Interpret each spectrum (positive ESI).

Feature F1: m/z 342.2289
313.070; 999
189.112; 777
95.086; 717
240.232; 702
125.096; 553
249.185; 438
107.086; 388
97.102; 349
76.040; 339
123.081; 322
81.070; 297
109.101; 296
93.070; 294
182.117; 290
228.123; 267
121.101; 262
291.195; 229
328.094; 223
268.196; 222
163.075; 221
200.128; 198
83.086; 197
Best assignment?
Tentative composition C18H32NO5+. A better scan would help confirm this. (p = 0.66). RT 248 s.
Fragment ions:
m/z 76.040 C2H6NO2+
m/z 81.070 C6H9+
m/z 83.086 C6H11+
m/z 93.070 C7H9+
m/z 95.086 C7H11+
m/z 97.102 C7H13+
m/z 107.086 C8H11+
m/z 109.101 C8H13+
m/z 121.101 C9H13+
m/z 163.075 C10H11O2+
m/z 182.117 C10H16NO2+
m/z 189.112 C9H17O4+
m/z 200.128 C10H18NO3+
m/z 228.123 C11H18NO4+
m/z 240.232 C15H30NO+
m/z 249.185 C16H25O2+

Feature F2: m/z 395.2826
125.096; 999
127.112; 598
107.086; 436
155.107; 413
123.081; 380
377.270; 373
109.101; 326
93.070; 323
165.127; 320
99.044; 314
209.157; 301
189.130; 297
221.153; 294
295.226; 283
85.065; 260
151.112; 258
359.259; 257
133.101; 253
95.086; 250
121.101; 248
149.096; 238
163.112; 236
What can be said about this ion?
Small ions: 165.127 C11H17O+, 163.112 C11H15O+, 155.107 C9H15O2+, 151.112 C10H15O+, 149.096 C10H13O+, 133.101 C10H13+, 127.112 C8H15O+, 121.101 C9H13+, 109.101 C8H13+, 107.086 C8H11+, 99.044 C5H7O2+, 95.086 C7H11+, 93.070 C7H9+, 85.065 C5H9O+. Tentative formulas, best first: C20H43O5S+ 0.15. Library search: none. RT 246 s.

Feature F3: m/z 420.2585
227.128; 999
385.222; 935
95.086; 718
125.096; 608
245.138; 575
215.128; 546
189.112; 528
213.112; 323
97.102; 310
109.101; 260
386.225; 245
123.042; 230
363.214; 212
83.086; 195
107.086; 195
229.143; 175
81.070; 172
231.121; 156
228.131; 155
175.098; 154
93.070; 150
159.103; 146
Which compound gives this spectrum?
Tentative composition C20H38NO8+. RT 243 s.
Fragment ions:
m/z 81.070 C6H9+
m/z 83.086 C6H11+
m/z 93.070 C7H9+
m/z 95.086 C7H11+
m/z 97.102 C7H13+
m/z 107.086 C8H11+
m/z 109.101 C8H13+
m/z 189.112 C9H17O4+
m/z 213.112 C11H17O4+
m/z 215.128 C11H19O4+
m/z 227.128 C12H19O4+
m/z 229.143 C12H21O4+
m/z 245.138 C12H21O5+
m/z 385.222 C20H33O7+

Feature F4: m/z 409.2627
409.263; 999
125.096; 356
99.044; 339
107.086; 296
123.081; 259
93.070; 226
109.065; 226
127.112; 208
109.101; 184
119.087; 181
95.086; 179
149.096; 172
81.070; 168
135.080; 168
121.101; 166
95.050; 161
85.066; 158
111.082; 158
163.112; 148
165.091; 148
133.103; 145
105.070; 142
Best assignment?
Small ions: 163.112 C11H15O+, 149.096 C10H13O+, 135.080 C9H11O+, 127.112 C8H15O+, 121.101 C9H13+, 109.101 C8H13+, 109.065 C7H9O+, 107.086 C8H11+, 105.070 C8H9+, 99.044 C5H7O2+, 95.086 C7H11+, 95.050 C6H7O+, 93.070 C7H9+, 81.070 C6H9+. Tentative formulas, best first: C20H41O6S+ 0.11. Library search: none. RT 243 s.

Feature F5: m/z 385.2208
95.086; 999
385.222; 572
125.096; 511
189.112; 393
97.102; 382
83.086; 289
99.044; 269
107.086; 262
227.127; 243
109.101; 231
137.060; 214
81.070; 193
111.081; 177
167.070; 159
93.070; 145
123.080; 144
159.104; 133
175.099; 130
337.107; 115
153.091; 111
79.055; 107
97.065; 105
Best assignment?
Tentative composition C20H33O7+. Another ion of the same compound would help confirm this. (p = 0.60). RT 242 s.
Fragment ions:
m/z 79.055 C6H7+
m/z 81.070 C6H9+
m/z 83.086 C6H11+
m/z 93.070 C7H9+
m/z 95.086 C7H11+
m/z 97.065 C6H9O+
m/z 97.102 C7H13+
m/z 99.044 C5H7O2+
m/z 107.086 C8H11+
m/z 109.101 C8H13+
m/z 111.081 C7H11O+
m/z 137.060 C8H9O2+
m/z 153.091 C9H13O2+
m/z 167.070 C9H11O3+
m/z 189.112 C9H17O4+
m/z 227.127 C12H19O4+
m/z 385.222 precursor

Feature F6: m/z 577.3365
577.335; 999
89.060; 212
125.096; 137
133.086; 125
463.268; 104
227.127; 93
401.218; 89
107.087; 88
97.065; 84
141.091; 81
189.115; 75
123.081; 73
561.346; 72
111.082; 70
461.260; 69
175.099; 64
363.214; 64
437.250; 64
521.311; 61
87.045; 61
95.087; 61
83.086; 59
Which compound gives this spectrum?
Small ions: 133.086 C6H13O3+, 97.065 C6H9O+, 89.060 C4H9O2+, 87.045 C4H7O2+, 83.086 C6H11+. Often a marker: 133.086 (polyethylene glycol unit), 89.060 (polyethylene glycol unit); isomers are possible. No formula scored well. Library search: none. RT 242 s.

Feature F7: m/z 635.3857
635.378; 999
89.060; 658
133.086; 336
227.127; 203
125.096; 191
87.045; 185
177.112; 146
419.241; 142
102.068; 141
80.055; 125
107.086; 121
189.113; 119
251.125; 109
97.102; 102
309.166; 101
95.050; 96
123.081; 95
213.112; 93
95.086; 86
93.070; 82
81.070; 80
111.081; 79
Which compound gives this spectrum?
Small ions: 133.086 C6H13O3+, 111.081 C7H11O+, 107.086 C8H11+, 97.102 C7H13+, 95.086 C7H11+, 95.050 C6H7O+, 93.070 C7H9+, 89.060 C4H9O2+, 87.045 C4H7O2+, 81.070 C6H9+. Often a marker: 133.086 (polyethylene glycol unit), 89.060 (polyethylene glycol unit); isomers are possible. No formula scored well. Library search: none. RT 249 s.

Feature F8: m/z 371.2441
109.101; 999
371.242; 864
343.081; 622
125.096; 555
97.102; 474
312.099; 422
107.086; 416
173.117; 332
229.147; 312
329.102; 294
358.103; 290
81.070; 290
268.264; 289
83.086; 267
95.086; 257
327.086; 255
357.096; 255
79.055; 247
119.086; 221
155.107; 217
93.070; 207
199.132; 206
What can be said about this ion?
Small ions: 173.117 C9H17O3+, 155.107 C9H15O2+, 119.086 C9H11+, 109.101 C8H13+, 107.086 C8H11+, 97.102 C7H13+, 95.086 C7H11+, 93.070 C7H9+, 83.086 C6H11+, 81.070 C6H9+, 79.055 C6H7+. No formula scored well. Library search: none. RT 248 s.

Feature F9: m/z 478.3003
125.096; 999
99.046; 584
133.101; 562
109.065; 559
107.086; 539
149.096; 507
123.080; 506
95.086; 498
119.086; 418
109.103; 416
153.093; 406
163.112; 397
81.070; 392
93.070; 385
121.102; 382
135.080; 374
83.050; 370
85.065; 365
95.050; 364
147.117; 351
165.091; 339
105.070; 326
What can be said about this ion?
Tentative composition C23H44NO9+. (p = 0.58). RT 244 s.
Fragment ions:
m/z 81.070 C6H9+
m/z 83.050 C5H7O+
m/z 85.065 C5H9O+
m/z 93.070 C7H9+
m/z 95.050 C6H7O+
m/z 95.086 C7H11+
m/z 105.070 C8H9+
m/z 107.086 C8H11+
m/z 109.065 C7H9O+
m/z 119.086 C9H11+
m/z 121.102 C9H13+
m/z 133.101 C10H13+
m/z 135.080 C9H11O+
m/z 147.117 C11H15+
m/z 149.096 C10H13O+
m/z 163.112 C11H15O+
m/z 165.091 C10H13O2+

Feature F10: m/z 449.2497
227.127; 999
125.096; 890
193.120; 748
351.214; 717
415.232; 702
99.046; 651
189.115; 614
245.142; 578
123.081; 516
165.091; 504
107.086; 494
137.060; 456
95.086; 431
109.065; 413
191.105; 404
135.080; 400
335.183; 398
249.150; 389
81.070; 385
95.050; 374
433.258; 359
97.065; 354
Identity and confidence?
Small ions: 135.080 C9H11O+, 109.065 C7H9O+, 107.086 C8H11+, 97.065 C6H9O+, 95.086 C7H11+, 95.050 C6H7O+, 81.070 C6H9+. No formula scored well. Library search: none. RT 248 s.

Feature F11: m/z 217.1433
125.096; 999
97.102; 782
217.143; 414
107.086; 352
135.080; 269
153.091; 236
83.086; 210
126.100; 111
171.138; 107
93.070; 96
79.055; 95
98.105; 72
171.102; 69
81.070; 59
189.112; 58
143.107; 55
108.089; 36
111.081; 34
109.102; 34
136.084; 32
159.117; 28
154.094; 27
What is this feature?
[M+H]+ of C11H20O4; best candidate, uncertain: azelaic acid monoethyl ester, CCOC(=O)CCCCCCCC(=O)O. (p = 0.55). RT 241 s.
Fragment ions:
m/z 79.055 C6H7+
m/z 81.070 C6H9+
m/z 83.086 C6H11+
m/z 93.070 C7H9+
m/z 97.102 C7H13+
m/z 107.086 C8H11+
m/z 135.080 C9H11O+
m/z 143.107 C8H15O2+
m/z 153.091 C9H13O2+
m/z 171.102 C9H15O3+
m/z 171.138 C10H19O2+
m/z 189.112 C9H17O4+
m/z 217.143 precursor
Ranked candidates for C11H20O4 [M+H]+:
azelaic acid monoethyl ester, CCOC(=O)CCCCCCCC(=O)O (0.55)
Undecanedioic acid, O=C(O)CCCCCCCCCC(=O)O (0.03)
something else (0.42)

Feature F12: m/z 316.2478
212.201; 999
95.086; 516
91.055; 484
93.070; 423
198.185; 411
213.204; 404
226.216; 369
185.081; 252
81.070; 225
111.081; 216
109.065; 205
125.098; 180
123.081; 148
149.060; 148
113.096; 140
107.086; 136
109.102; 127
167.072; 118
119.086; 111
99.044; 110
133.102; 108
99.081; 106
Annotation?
Tentative composition C17H34NO4+. (p = 0.79). RT 240 s.
Fragment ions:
m/z 81.070 C6H9+
m/z 91.055 C7H7+
m/z 93.070 C7H9+
m/z 95.086 C7H11+
m/z 99.044 C5H7O2+
m/z 99.081 C6H11O+
m/z 107.086 C8H11+
m/z 109.065 C7H9O+
m/z 109.102 C8H13+
m/z 111.081 C7H11O+
m/z 113.096 C7H13O+
m/z 119.086 C9H11+
m/z 133.102 C10H13+
m/z 149.060 C9H9O2+
m/z 198.185 C12H24NO+
m/z 212.201 C13H26NO+
m/z 226.216 C14H28NO+

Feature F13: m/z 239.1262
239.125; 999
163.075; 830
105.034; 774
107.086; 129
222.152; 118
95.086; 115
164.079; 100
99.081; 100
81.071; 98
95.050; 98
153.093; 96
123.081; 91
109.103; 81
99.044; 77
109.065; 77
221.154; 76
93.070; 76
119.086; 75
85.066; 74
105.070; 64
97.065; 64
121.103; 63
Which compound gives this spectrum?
Ion C11H20NaO4+, likely [M+Na]+ of C11H20O4; structure open. Another ion of the same compound would help confirm this. (p = 0.90). RT 241 s.
Fragment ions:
m/z 93.070 C7H9+
m/z 95.050 C6H7O+
m/z 95.086 C7H11+
m/z 97.065 C6H9O+
m/z 99.044 C5H7O2+
m/z 99.081 C6H11O+
m/z 105.034 C7H5O+
m/z 105.070 C8H9+
m/z 107.086 C8H11+
m/z 109.065 C7H9O+
m/z 119.086 C9H11+
m/z 239.125 precursor

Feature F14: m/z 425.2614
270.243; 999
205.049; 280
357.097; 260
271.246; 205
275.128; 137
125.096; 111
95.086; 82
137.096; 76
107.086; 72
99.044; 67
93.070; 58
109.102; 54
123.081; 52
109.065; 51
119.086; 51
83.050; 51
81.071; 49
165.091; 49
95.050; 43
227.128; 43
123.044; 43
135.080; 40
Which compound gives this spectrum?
Small ions: 137.096 C9H13O+, 119.086 C9H11+, 109.102 C8H13+, 109.065 C7H9O+, 107.086 C8H11+, 99.044 C5H7O2+, 95.086 C7H11+, 93.070 C7H9+, 83.050 C5H7O+. No formula scored well. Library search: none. RT 247 s.

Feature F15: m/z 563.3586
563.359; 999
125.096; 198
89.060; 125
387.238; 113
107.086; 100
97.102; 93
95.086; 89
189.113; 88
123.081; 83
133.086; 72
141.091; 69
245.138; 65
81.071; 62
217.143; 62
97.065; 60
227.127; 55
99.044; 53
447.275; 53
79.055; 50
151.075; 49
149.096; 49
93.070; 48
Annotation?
Tentative formulas, best first: C32H51O8+ 0.82. If C32H51O8+: fragment formulas: 447.275 C26H39O6+, 387.238 C20H35O7+, 245.138 C12H21O5+, 227.127 C12H19O4+, 189.113 C9H17O4+, 151.075 C9H11O2+, 149.096 C10H13O+, 141.091 C8H13O2+, 107.086 C8H11+, 99.044 C5H7O2+, 97.102 C7H13+, 97.065 C6H9O+, 95.086 C7H11+, 93.070 C7H9+, 81.071 C6H9+, 79.055 C6H7+. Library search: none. RT 247 s.

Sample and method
Organism or sample type: Homo sapiens
Mass spectrometer: Q Exactive
This injection: material: skin swab
Data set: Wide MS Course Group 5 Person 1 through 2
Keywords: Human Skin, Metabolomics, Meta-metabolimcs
